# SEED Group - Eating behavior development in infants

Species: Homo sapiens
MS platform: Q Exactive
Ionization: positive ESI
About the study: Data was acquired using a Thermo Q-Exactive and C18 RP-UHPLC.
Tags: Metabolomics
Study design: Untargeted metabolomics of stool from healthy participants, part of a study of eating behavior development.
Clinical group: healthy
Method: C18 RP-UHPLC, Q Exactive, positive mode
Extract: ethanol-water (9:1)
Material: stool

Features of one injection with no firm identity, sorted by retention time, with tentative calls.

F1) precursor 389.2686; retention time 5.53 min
mz[60.0812]=227, mz[67.0546]=210 "C5H7+"
mz[81.0700]=450 "C6H9+", mz[83.0856]=302 "C6H11+"
mz[85.0285]=212 "C4H5O2+", mz[89.0597]=245
mz[93.0699]=212 "C7H9+", mz[95.0855]=988 "C7H11+"
mz[96.0889]=421, mz[105.0699]=198 "C8H9+"
mz[107.0855]=258 "C8H11+", mz[109.1012]=686 "C8H13+"
mz[110.1046]=390, mz[119.0855]=251 "C9H11+"
mz[121.0648]=441 "C8H9O+", mz[121.1011]=200 "C9H13+"
mz[133.1011]=211, mz[135.1168]=208 "C10H15+"
mz[145.1010]=246 "C11H13+", mz[147.0805]=317 "C10H11O+"
mz[147.1169]=194 "C11H15+", mz[159.1168]=257 "C12H15+"
mz[161.0962]=216 "C11H13O+", mz[175.1118]=267 "C12H15O+"
mz[184.1777]=187, mz[335.2366]=758 "C24H31O+ (loss of 3 H2O)"
mz[353.2477]=999 "C24H33O2+ (loss of 2 H2O)", mz[371.2587]=623 "C24H35O3+ (loss of H2O)"
Likely formula C24H36O4 ([M+H]+, ion C24H37O4+). Estimated probability 0.90.
Chance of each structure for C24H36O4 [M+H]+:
3beta-Hydroxy-7-oxochol-5-en-24-oic Acid, CC(CCC(=O)O)C1CCC2C3C(=O)C=C4CC(O)CCC4(C)C3CCC12C: 7%
3,6-Diketocholanic acid, CC(CCC(=O)O)C1CCC2C3CC(=O)C4CC(=O)CCC4(C)C3CCC12C: 6%
3beta-Hydroxy-11-oxo-5beta-chol-8-en-24-oic Acid, CC(CCC(=O)O)C1CCC2C3=C(C(=O)CC21C)C1(C)CCC(O)CC1CC3: 4%
not listed: 83%

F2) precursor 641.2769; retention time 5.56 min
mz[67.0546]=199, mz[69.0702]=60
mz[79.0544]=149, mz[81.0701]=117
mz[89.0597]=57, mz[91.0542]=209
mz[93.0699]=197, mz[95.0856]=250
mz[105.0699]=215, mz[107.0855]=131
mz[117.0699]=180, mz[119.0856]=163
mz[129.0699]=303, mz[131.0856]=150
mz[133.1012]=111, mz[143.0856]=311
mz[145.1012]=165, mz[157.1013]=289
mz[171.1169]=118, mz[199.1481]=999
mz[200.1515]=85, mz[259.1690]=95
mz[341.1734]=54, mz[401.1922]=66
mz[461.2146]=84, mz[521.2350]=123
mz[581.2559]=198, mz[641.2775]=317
Neutral losses: C2H4O2 to 581.2559. Small ions: 171.1169 C13H15+, 157.1013 C12H13+, 145.1012 C11H13+, 143.0856 C11H11+, 131.0856 C10H11+, 129.0699 C10H9+, 119.0856 C9H11+, 117.0699 C9H9+, 107.0855 C8H11+, 105.0699 C8H9+, 95.0856 C7H11+, 93.0699 C7H9+, 91.0542 C7H7+, 89.0597 C4H9O2+, 81.0701 C6H9+, 79.0544 C6H7+, 69.0702 C5H9+, 67.0546 C5H7+. Candidate ion formulas, none certain: C26H45N2O16+ 0.33; C29H46NaO14+ 0.09; C24H50O17P+ 0.08.

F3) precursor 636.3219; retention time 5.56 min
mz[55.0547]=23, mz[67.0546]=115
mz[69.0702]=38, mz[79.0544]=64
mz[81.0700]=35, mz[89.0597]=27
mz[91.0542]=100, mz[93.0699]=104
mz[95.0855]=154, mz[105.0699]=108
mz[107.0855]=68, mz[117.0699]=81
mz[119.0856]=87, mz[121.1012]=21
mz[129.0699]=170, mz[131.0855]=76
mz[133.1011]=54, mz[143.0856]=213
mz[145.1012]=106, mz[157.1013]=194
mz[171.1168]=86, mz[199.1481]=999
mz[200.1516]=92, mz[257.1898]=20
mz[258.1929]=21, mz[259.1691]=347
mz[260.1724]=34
Candidate ion formulas, none certain: C29H50NO14+ 0.69. Top candidate: [M+NH4]+ of C29H46O14. Under C29H50NO14+: fragments: 259.1691 C17H23O2+, 199.1481 C15H19+, 171.1168 C13H15+, 157.1013 C12H13+, 145.1012 C11H13+, 143.0856 C11H11+, 131.0855 C10H11+, 129.0699 C10H9+, 119.0856 C9H11+, 117.0699 C9H9+, 107.0855 C8H11+, 105.0699 C8H9+, 95.0855 C7H11+, 93.0699 C7H9+, 91.0542 C7H7+, 79.0544 C6H7+, 67.0546 C5H7+.

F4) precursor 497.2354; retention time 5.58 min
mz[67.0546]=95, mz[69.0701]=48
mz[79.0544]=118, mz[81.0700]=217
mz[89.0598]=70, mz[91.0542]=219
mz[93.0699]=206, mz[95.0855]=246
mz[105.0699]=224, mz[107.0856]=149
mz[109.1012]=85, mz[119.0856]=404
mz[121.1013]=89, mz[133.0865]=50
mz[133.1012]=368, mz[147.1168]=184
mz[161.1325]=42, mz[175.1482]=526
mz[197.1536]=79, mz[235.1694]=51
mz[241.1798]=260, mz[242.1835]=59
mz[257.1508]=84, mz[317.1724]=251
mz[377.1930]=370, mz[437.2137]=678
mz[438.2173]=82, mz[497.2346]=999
Neutral losses: C2H4O2 to 437.2137, C6H12O6 to 317.1724. Small ions: 161.1325 C12H17+, 147.1168 C11H15+, 121.1013 C9H13+, 119.0856 C9H11+, 109.1012 C8H13+, 107.0856 C8H11+, 105.0699 C8H9+, 95.0855 C7H11+, 93.0699 C7H9+, 91.0542 C7H7+, 89.0598 C4H9O2+, 81.0700 C6H9+, 79.0544 C6H7+, 69.0701 C5H9+, 67.0546 C5H7+. Candidate ion formulas, none certain: C23H38NaO10+ 0.11.

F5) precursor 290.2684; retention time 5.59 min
mz[56.0500]=58 "C3H6N+", mz[56.9652]=13
mz[57.0704]=42 "C4H9+", mz[58.0656]=47 "C3H8N+"
mz[60.0448]=85 "C2H6NO+", mz[67.0546]=12
mz[69.0703]=9, mz[71.0858]=28 "C5H11+"
mz[74.0603]=86 "C3H8NO+", mz[81.0701]=18 "C6H9+"
mz[83.0857]=9, mz[85.1013]=13
mz[86.0601]=17 "C4H8NO+", mz[88.0758]=85 "C4H10NO+"
mz[95.0856]=19 "C7H11+", mz[118.0863]=37 "C5H12NO2+"
mz[122.0812]=83 "C4H12NO3+", mz[185.0487]=43
mz[203.0591]=50, mz[209.0848]=12
mz[227.0957]=274, mz[227.2200]=15
mz[242.2479]=391 "C15H32NO+ (loss of CH4O2)", mz[243.2514]=26
mz[245.1060]=179, mz[254.2468]=13
mz[272.2589]=37 "C16H34NO2+ (loss of H2O)", mz[290.2686]=999 "C16H36NO3+ precursor"
Tentatively N,N-bis(2-hydroxyethyl)dodecan-1-amine oxide, CCCCCCCCCCCC[N+]([O-])(CCO)CCO or a related isomer (C16H35NO3, [M+H]+). This scan alone may not settle the call. Estimated probability 0.57.
Chance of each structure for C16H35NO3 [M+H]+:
N,N-bis(2-hydroxyethyl)dodecan-1-amine oxide, CCCCCCCCCCCC[N+]([O-])(CCO)CCO: 57%
not listed: 43%

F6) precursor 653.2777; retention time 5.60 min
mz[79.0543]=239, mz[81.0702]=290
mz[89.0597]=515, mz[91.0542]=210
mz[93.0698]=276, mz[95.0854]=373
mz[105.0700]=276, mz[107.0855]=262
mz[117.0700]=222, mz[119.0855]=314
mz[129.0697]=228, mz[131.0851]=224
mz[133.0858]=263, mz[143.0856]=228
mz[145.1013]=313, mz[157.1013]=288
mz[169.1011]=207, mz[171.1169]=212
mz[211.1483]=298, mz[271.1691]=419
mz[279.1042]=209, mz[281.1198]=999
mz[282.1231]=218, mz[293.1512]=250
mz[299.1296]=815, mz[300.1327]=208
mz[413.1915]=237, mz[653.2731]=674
Small ions: 171.1169 C13H15+, 169.1011 C13H13+, 157.1013 C12H13+, 145.1013 C11H13+, 143.0856 C11H11+, 131.0851 C10H11+, 129.0697 C10H9+, 119.0855 C9H11+, 117.0700 C9H9+, 107.0855 C8H11+, 105.0700 C8H9+, 95.0854 C7H11+, 93.0698 C7H9+, 91.0542 C7H7+, 89.0597 C4H9O2+, 81.0702 C6H9+, 79.0543 C6H7+.

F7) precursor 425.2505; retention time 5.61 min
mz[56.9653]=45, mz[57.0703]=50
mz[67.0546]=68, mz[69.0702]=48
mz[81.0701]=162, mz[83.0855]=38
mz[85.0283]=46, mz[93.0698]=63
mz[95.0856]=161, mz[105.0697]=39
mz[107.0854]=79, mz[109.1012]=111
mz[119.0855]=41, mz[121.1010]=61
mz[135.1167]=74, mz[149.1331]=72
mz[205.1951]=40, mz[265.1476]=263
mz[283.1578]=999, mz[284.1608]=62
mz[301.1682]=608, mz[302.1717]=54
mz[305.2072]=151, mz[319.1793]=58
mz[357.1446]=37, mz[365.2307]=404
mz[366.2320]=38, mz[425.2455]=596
Neutral losses: C2H4O2 to 365.2307. Small ions: 149.1331 C11H17+, 135.1167 C10H15+, 121.1010 C9H13+, 109.1012 C8H13+, 107.0854 C8H11+, 95.0856 C7H11+, 93.0698 C7H9+, 81.0701 C6H9+, 67.0546 C5H7+, 57.0703 C4H9+.

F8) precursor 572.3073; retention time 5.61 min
mz[73.0651]=277 "C4H9O+", mz[79.0544]=149 "C6H7+"
mz[81.0700]=276 "C6H9+", mz[89.0597]=285 "C4H9O2+"
mz[93.0700]=197 "C7H9+", mz[95.0492]=949 "C6H7O+"
mz[95.0856]=378 "C7H11+", mz[105.0700]=163 "C8H9+"
mz[107.0856]=199 "C8H11+", mz[117.0700]=189 "C9H9+"
mz[131.0856]=187 "C10H11+", mz[133.1013]=152
mz[143.0856]=238 "C11H11+", mz[145.1013]=366 "C11H13+"
mz[157.1014]=146 "C12H13+", mz[169.1013]=148 "C13H13+"
mz[171.1171]=241 "C13H15+", mz[197.1325]=276 "C15H17+"
mz[211.1482]=170 "C16H19+", mz[237.1632]=167 "C18H21+"
mz[255.1745]=479 "C18H23O+", mz[265.1462]=258 "C18H19NO+•"
mz[283.1576]=999 "C18H21NO2+•", mz[287.1503]=284 "C14H23O6+"
mz[301.1678]=543 "C18H23NO3+•", mz[305.1603]=171 "C14H25O7+"
mz[313.2733]=363 "C19H37O3+", mz[527.3600]=221
Best ion formula, uncertain: C28H46NO11+. This ion alone may not settle the call. Estimated probability 0.79.

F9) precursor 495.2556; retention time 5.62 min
mz[79.0544]=70 "C6H7+", mz[81.0701]=134 "C6H9+"
mz[93.0699]=122 "C7H9+", mz[95.0855]=149 "C7H11+"
mz[105.0699]=90 "C8H9+", mz[107.0856]=99 "C8H11+"
mz[109.1013]=78 "C8H13+", mz[119.0855]=154 "C9H11+"
mz[121.1012]=97 "C9H13+", mz[131.0857]=66 "C10H11+"
mz[133.1012]=181, mz[135.1168]=78 "C10H15+"
mz[138.0550]=130, mz[145.1012]=122 "C11H13+"
mz[147.1168]=86 "C11H15+", mz[159.1169]=150 "C12H15+"
mz[173.1327]=91 "C13H17+", mz[175.1482]=293 "C13H19+"
mz[197.1536]=71 "C12H21O2+", mz[215.1796]=131 "C16H23+"
mz[283.1577]=223, mz[284.1606]=60
mz[301.1679]=144, mz[315.1929]=264 "C18H28NaO3+"
mz[375.2144]=437 "C20H32NaO5+", mz[435.2354]=643 "C22H36NaO7+ (loss of C2H4O2)"
mz[436.2386]=70, mz[495.2565]=999 "C24H40NaO9+ precursor"
Likely formula C24H40O9 ([M+Na]+, ion C24H40NaO9+). Estimated probability 0.77.

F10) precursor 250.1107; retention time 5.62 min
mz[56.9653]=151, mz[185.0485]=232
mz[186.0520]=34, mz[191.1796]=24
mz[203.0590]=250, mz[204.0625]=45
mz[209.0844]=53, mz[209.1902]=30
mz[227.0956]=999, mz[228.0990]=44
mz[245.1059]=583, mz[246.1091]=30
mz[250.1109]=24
Likely calcium adduct ion: CaC12H20NO2+. Estimated probability 0.66.

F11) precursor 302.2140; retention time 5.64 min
mz[55.0547]=66 "C4H7+", mz[67.0546]=177 "C5H7+"
mz[69.0702]=187 "C5H9+", mz[81.0700]=445 "C6H9+"
mz[83.0856]=189 "C6H11+", mz[91.0542]=60 "C7H7+"
mz[93.0699]=106 "C7H9+", mz[95.0855]=526 "C7H11+"
mz[97.1012]=157 "C7H13+", mz[105.0698]=70 "C8H9+"
mz[107.0855]=152 "C8H11+", mz[109.1012]=475 "C8H13+"
mz[119.0856]=178 "C9H11+", mz[121.1012]=82 "C9H13+"
mz[123.0804]=58 "C8H11O+", mz[123.1168]=176 "C9H15+"
mz[133.1012]=253, mz[135.1169]=60 "C10H15+"
mz[137.0961]=84 "C9H13O+", mz[147.1168]=119 "C11H15+"
mz[149.1327]=63 "C11H17+", mz[161.1325]=69 "C12H17+"
mz[163.1482]=114 "C12H19+", mz[165.1639]=999 "C12H21+"
mz[166.1672]=61, mz[189.1638]=711 "C14H21+"
mz[207.1744]=350 "C14H23O+ (loss of C2H9NOS)", mz[285.1879]=157 "C16H29O2S+ (loss of NH3)"
Best ion formula, uncertain: C16H32NO2S+. Estimated probability 0.81.

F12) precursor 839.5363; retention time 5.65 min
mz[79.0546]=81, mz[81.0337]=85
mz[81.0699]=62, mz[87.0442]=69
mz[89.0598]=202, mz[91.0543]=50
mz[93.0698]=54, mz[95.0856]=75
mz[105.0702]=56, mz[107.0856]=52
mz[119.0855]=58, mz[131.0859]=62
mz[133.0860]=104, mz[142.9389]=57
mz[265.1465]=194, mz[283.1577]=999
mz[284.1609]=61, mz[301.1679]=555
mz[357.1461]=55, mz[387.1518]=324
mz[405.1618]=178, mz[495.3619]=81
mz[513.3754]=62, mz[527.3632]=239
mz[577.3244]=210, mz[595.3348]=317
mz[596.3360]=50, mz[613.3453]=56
Small ions: 131.0859 C10H11+, 119.0855 C9H11+, 107.0856 C8H11+, 105.0702 C8H9+, 95.0856 C7H11+, 93.0698 C7H9+, 91.0543 C7H7+, 89.0598 C4H9O2+, 87.0442 C4H7O2+, 81.0699 C6H9+, 81.0337 C5H5O+, 79.0546 C6H7+.

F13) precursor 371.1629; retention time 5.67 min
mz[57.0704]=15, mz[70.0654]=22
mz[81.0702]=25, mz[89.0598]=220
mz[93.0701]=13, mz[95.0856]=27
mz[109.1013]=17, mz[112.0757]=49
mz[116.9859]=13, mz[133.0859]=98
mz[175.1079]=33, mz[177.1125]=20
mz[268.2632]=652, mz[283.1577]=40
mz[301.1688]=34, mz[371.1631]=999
Small ions: 112.0757 C6H10NO+, 89.0598 C4H9O2+.

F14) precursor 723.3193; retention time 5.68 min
mz[67.0545]=681 "C5H7+", mz[79.0543]=627 "C6H7+"
mz[81.0701]=681 "C6H9+", mz[89.0598]=982 "C4H9O2+"
mz[91.0543]=602 "C7H7+", mz[93.0699]=757 "C7H9+"
mz[95.0490]=557 "C6H7O+", mz[95.0854]=999 "C7H11+"
mz[105.0702]=581 "C8H9+", mz[107.0855]=507 "C8H11+"
mz[117.0699]=766 "C9H9+", mz[119.0855]=560 "C9H11+"
mz[129.0699]=800 "C10H9+", mz[131.0855]=758 "C10H11+"
mz[133.0859]=666, mz[133.1009]=446
mz[143.0856]=530 "C11H11+", mz[145.1016]=714 "C11H13+"
mz[155.0854]=749 "C12H11+", mz[159.1170]=591 "C12H15+"
mz[169.1012]=661 "C13H13+", mz[171.1163]=515 "C13H15+"
mz[183.1170]=470 "C14H15+", mz[197.1321]=732 "C15H17+"
mz[225.1638]=910 "C17H21+", mz[281.1897]=833 "C20H25O+"
mz[285.1846]=514 "C19H25O2+", mz[723.3231]=679 "C34H52NaO15+ precursor"
Likely formula C34H52O15 ([M+Na]+, ion C34H52NaO15+). This ion alone may not settle the call. Estimated probability 0.87.

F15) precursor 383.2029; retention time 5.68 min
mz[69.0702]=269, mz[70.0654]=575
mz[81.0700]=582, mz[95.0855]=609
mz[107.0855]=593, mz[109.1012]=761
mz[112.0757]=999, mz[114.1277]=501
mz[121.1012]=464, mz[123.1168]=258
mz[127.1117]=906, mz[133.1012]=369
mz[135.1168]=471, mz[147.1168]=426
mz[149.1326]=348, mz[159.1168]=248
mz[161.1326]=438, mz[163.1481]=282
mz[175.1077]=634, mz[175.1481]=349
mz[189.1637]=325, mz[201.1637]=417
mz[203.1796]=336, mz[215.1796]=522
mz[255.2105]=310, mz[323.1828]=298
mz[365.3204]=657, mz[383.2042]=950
Neutral losses: C2H4O2 to 323.1828. Small ions: 163.1481 C12H19+, 161.1326 C12H17+, 159.1168 C12H15+, 149.1326 C11H17+, 147.1168 C11H15+, 135.1168 C10H15+, 127.1117 C8H15O+, 123.1168 C9H15+, 121.1012 C9H13+, 114.1277 C7H16N+, 112.0757 C6H10NO+, 109.1012 C8H13+, 107.0855 C8H11+, 95.0855 C7H11+, 81.0700 C6H9+, 70.0654 C4H8N+, 69.0702 C5H9+.
